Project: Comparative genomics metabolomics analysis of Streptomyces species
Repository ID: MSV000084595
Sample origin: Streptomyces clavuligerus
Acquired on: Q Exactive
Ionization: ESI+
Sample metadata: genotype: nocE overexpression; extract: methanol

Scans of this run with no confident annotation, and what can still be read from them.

{"spectrum": "S1", "selected_ion_mz": 274.1758, "rt_seconds": 318, "peak_list": [[129.1024, 10000, "C6H13N2O+"], [72.0814, 6177, "C4H10N+"], [157.0971, 2600, "C7H13N2O2+"], [114.0552, 1315, "C5H8NO2+"], [118.0865, 1132, "C5H12NO2+"], [161.0921, 787, "C6H13N2O3+"], [98.0605, 556, "C5H8NO+"], [144.0655, 470, "C6H10NO3+"], [115.0869, 348], [72.0451, 268]]}
Call: Likely formula C12H23N3O4 ([M+H]+, ion C12H24N3O4+). This scan alone may not settle the call. (p = 0.89).
Candidates for C12H23N3O4 [M+H]+, with the chance of each: Gly-Val-Val, CC(C)C(NC(=O)C(NC(=O)CN)C(C)C)C(=O)O 37%; Val-Gly-Val, CC(C)C(N)C(=O)NCC(=O)NC(C(=O)O)C(C)C 4%; something else 59%

{"spectrum": "S2", "selected_ion_mz": 360.2122, "charge_state": "1+", "rt_seconds": 320, "peak_list": [[86.0970, 10000, "C5H12N+"], [185.1649, 6328, "C10H21N2O+"], [72.0814, 4099, "C4H10N+"], [213.1598, 3210, "C11H21N2O2+"], [148.0603, 1521, "C5H10NO4+"], [247.1287, 822, "C10H19N2O5+"], [172.0605, 712, "C7H10NO4+"], [154.0500, 551, "C7H8NO3+"], [116.0710, 478, "C5H10NO2+"], [130.0499, 428, "C5H8NO3+"]]}
Call: Tentatively Ile-Val-Glu, CCC(C)C(N)C(=O)NC(C(=O)NC(CCC(=O)O)C(=O)O)C(C)C or a related isomer (C16H29N3O6, [M+H]+). Class: Polypeptides. (p = 0.52).
Candidates for C16H29N3O6 [M+H]+, with the chance of each: Ile-Val-Glu, CCC(C)C(N)C(=O)NC(C(=O)NC(CCC(=O)O)C(=O)O)C(C)C 30%; Leu-Val-Glu, CC(C)CC(N)C(=O)NC(C(=O)NC(CCC(=O)O)C(=O)O)C(C)C 6%; Val-Ile-Glu, CCC(C)C(NC(=O)C(N)C(C)C)C(=O)NC(CCC(=O)O)C(=O)O 4%; something else 60%

{"spectrum": "S3", "selected_ion_mz": 386.1822, "charge_state": "1+", "rt_seconds": 321, "peak_list": [[70.0658, 10000, "C4H8N+"], [217.1181, 2047, "C9H17N2O4+"], [156.0766, 1744, "C6H10N3O2+"], [124.0871, 1632, "C6H10N3+"], [110.0716, 1548, "C5H8N3+"], [112.0873, 1499, "C5H10N3+"], [211.1553, 1469, "C10H19N4O+"], [122.0713, 1425, "C6H8N3+"], [72.0816, 1170, "C4H10N+"], [274.1874, 1142]]}
Call: Best ion formula, uncertain: C19H24N5O4+. This scan alone may not settle the call. (p = 0.81)

{"spectrum": "S4", "selected_ion_mz": 337.1119, "charge_state": "1+", "rt_seconds": 323, "peak_list": [[337.1119, 10000, "C12H18N4NaO6+ (precursor)"], [237.0956, 6196, "C8H14N4NaO3+"], [70.0658, 2159, "C4H8N+"], [141.0659, 1996, "C6H9N2O2+"], [173.0921, 1874, "C7H13N2O3+"], [174.0959, 1354], [136.0760, 712, "C8H10NO+"], [71.0691, 692], [137.0791, 416, "C4H10N4Na+"], [234.1317, 287]]}
Call: Best ion formula, uncertain: C12H18N4NaO6+. Another ion of the same compound would help confirm this. (p = 0.71)

{"spectrum": "S5", "selected_ion_mz": 252.0957, "charge_state": "1+", "rt_seconds": 333, "peak_list": [[112.0373, 10000, "C3H7NNaO2+"], [252.0958, 7002, "C9H15N3NaO4+ (precursor)"], [224.1007, 3040, "C8H15N3NaO3+ loss of CO"], [136.0619, 2788], [235.0689, 2510, "C9H12N2NaO4+ loss of NH3"], [210.0872, 2002, "C9H12N3O3+ loss of H3NaO"], [207.0740, 1886, "C8H12N2NaO3+ loss of CH3NO"], [206.1175, 1665], [137.0711, 840, "C7H9N2O+"], [70.0658, 781, "C4H8N+"]]}
Call: Best ion formula, uncertain: C9H15N3NaO4+. Another ion of the same compound would help confirm this. (p = 0.81)

{"spectrum": "S6", "selected_ion_mz": 173.0918, "charge_state": "1+", "rt_seconds": 334, "peak_list": [[70.0658, 10000, "C4H8N+"], [149.9403, 9258], [173.0921, 7095, "C7H13N2O3+ (precursor)"], [114.0552, 5459, "C5H8NO2+ loss of C2H5NO"], [90.9037, 5161], [114.0916, 2961, "C6H12NO+ loss of CHNO2"], [114.0189, 2820, "C4H4NO3+ loss of C3H9N"], [116.0707, 2349, "C5H10NO2+ loss of C2H3NO"], [98.9847, 2216], [131.9300, 1685]]}
Call: Likely formula C7H12N2O3 ([M+H]+, ion C7H13N2O3+). (p = 0.76)

{"spectrum": "S7", "selected_ion_mz": 387.2715, "charge_state": "1+", "rt_seconds": 339, "peak_list": [[387.2714, 10000, "C17H35N6O4+ (precursor)"], [70.0659, 7397, "C4H8N+"], [211.1555, 2717, "C10H19N4O+"], [112.0873, 1843, "C5H10N3+"], [274.1874, 1569, "C11H24N5O3+"], [169.1337, 1311, "C9H17N2O+"], [96.0449, 1281, "C5H6NO+"], [126.0551, 1201, "C6H8NO2+"], [157.1085, 931, "C6H13N4O+"], [257.1606, 900, "C11H21N4O3+"]]}
Call: Tentatively Arg-Val-Ile, CCC(C)C(NC(=O)C(NC(=O)C(N)CCCN=C(N)N)C(C)C)C(=O)O or a related isomer (C17H34N6O4, [M+H]+). Class: Polypeptides. (p = 0.50).
Candidates for C17H34N6O4 [M+H]+, with the chance of each: Arg-Val-Ile, CCC(C)C(NC(=O)C(NC(=O)C(N)CCCN=C(N)N)C(C)C)C(=O)O 17%; Arg-Val-Leu, CC(C)CC(NC(=O)C(NC(=O)C(N)CCCN=C(N)N)C(C)C)C(=O)O 5%; something else 78%

{"spectrum": "S8", "selected_ion_mz": 213.0869, "rt_seconds": 342, "peak_list": [[125.0711, 10000, "C6H9N2O+ loss of C3H4O3"], [70.0658, 9736, "C4H8N+"], [171.0764, 8467, "C7H11N2O3+ loss of C2H2O"], [100.0762, 5166, "C5H10NO+"], [114.0553, 4072, "C5H8NO2+ loss of C4H5NO2"], [82.0657, 2065, "C5H8N+"], [128.0707, 1816, "C6H10NO2+ loss of C3H3NO2"], [113.0713, 1604, "C5H9N2O+"], [86.0969, 925], [213.0859, 917, "C9H13N2O4+ (precursor)"]]}
Call: Likely formula C9H12N2O4 ([M+H]+, ion C9H13N2O4+). Class: Carboxylic acids and derivatives. (p = 0.75)

{"spectrum": "S9", "selected_ion_mz": 348.1765, "charge_state": "1+", "rt_seconds": 347, "peak_list": [[189.0870, 10000, "C7H13N2O4+"], [217.0819, 8550, "C8H13N2O5+"], [126.0551, 6172, "C6H8NO2+"], [154.0498, 4302, "C7H8NO3+"], [86.0970, 3384, "C5H12N+"], [171.0764, 3330, "C7H11N2O3+"], [102.0554, 2264, "C4H8NO2+"], [132.1021, 1815, "C6H14NO2+"], [84.0450, 1733, "C4H6NO+"], [144.0655, 1328, "C6H10NO3+"]]}
Call: Tentatively Ser-Glu-Ile, CCC(C)C(NC(=O)C(CCC(=O)O)NC(=O)C(N)CO)C(=O)O or a related isomer (C14H25N3O7, [M+H]+). Class: Carboxylic acids and derivatives. (p = 0.52).
Candidates for C14H25N3O7 [M+H]+, with the chance of each: Ser-Glu-Leu, CC(C)CC(NC(=O)C(CCC(=O)O)NC(=O)C(N)CO)C(=O)O 24%; Ser-Glu-Ile, CCC(C)C(NC(=O)C(CCC(=O)O)NC(=O)C(N)CO)C(=O)O 7%; something else 69%

{"spectrum": "S10", "selected_ion_mz": 504.2661, "charge_state": "1+", "rt_seconds": 350, "peak_list": [[86.0970, 10000, "C5H12N+"], [132.1021, 8105, "C6H14NO2+"], [260.1608, 7305, "C11H22N3O4+"], [70.0658, 6318, "C4H8N+"], [116.0709, 5889, "C5H10NO2+"], [229.1541, 5757], [189.1233, 5308, "C8H17N2O3+"], [245.1129, 2837, "C10H17N2O5+"], [143.1179, 2676, "C7H15N2O+"], [129.0661, 2186, "C5H9N2O2+"]]}
Call: Best ion formula, uncertain: C21H38N5O9+. (p = 0.65)

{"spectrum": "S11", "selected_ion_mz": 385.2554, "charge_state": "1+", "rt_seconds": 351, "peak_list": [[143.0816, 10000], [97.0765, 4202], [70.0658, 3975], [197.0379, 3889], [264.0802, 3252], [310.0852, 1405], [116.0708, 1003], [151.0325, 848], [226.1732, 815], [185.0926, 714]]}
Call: By mass alone: 143.0816 C6H11N2O2+, 116.0708 C5H10NO2+, 97.0765 C5H9N2+, 70.0658 C4H8N+. Possible markers: 70.0658 (proline immonium). Candidate ion formulas, none certain: C17H33N6O4+ (52% of fragment height).

{"spectrum": "S12", "selected_ion_mz": 307.0956, "charge_state": "1+", "rt_seconds": 355, "peak_list": [[166.0532, 10000, "C5H12NO3S+"], [190.0534, 8730, "C7H12NO3S+"], [126.0552, 7383, "C6H8NO2+"], [130.0500, 5552, "C5H8NO3+"], [120.0117, 5063, "C3H6NO2S+"], [160.0954, 4197], [307.0958, 3962, "C11H19N2O6S+ (precursor)"], [84.0450, 3855, "C4H6NO+"], [96.0449, 3098, "C5H6NO+"], [126.0376, 2869, "C6H8NS+"]]}
Call: Likely formula C11H18N2O6S ([M+H]+, ion C11H19N2O6S+). Class: Carboxylic acids and derivatives. (p = 0.81)

{"spectrum": "S13", "selected_ion_mz": 337.1496, "charge_state": "1+", "rt_seconds": 356, "peak_list": [[70.0659, 10000, "C4H8N+"], [127.0505, 6484, "C5H7N2O2+"], [120.0811, 5625, "C8H10N+"], [172.0720, 5449, "C6H10N3O3+"], [127.0868, 4829, "C6H11N2O+"], [155.0453, 4316, "C6H7N2O3+"], [274.1184, 3879, "C14H16N3O3+ loss of CH5NO2"], [71.0692, 3142], [217.0973, 3018, "C12H13N2O2+"], [128.0905, 2576]]}
Call: Tentatively Gly-Asn-Phe, NCC(=O)NC(CC(N)=O)C(=O)NC(Cc1ccccc1)C(=O)O or a related isomer (C15H20N4O5, [M+H]+). (p = 0.65).
Candidates for C15H20N4O5 [M+H]+, with the chance of each: Gly-Asn-Phe, NCC(=O)NC(CC(N)=O)C(=O)NC(Cc1ccccc1)C(=O)O 65%; something else 35%

{"spectrum": "S14", "selected_ion_mz": 210.0797, "charge_state": "1+", "rt_seconds": 360, "peak_list": [[70.0659, 10000, "C4H8N+"], [86.0970, 5464, "C5H12N+"], [98.0604, 2109, "C5H8NO+"], [183.1493, 1598], [183.1126, 1566], [127.0869, 1453], [72.0816, 1403, "C4H10N+"], [123.0113, 1281, "C3H7O3S+ loss of C4H9NO"], [88.0764, 1244, "C4H10NO+"], [89.0795, 1170]]}
Call: Tentatively 3[N-Morpholino]propane sulfonic acid, O=S(=O)(O)CCCN1CCOCC1 or a related isomer (C7H15NO4S, [M+H]+). This scan alone may not settle the call. (p = 0.66).
Candidates, with the chance of each: 3[N-Morpholino]propane sulfonic acid, O=S(=O)(O)CCCN1CCOCC1 as [M+H]+ 26%; 3-[bis(2-hydroxyethyl)amino]propane-1-sulfonic acid, O=S(=O)(O)CCCN(CCO)CCO as [M+H-H2O]+ 4%; something else 70%

{"spectrum": "S15", "selected_ion_mz": 259.1051, "charge_state": "1+", "rt_seconds": 361, "peak_list": [[259.1051, 10000, "C12H16N2NaO3+ (precursor)"], [138.0549, 3215, "C7H8NO2+"], [188.0683, 2046, "C9H11NNaO2+ loss of C3H5NO"], [139.0586, 1926], [70.0658, 1547, "C4H8N+"], [189.0332, 1547], [86.0969, 1044, "C5H12N+"], [72.0815, 906, "C4H10N+"], [175.1188, 894], [112.0371, 867, "C3H7NNaO2+"]]}
Call: Likely formula C12H16N2O3 ([M+Na]+, ion C12H16N2NaO3+). Another ion of the same compound would help confirm this. (p = 0.89)
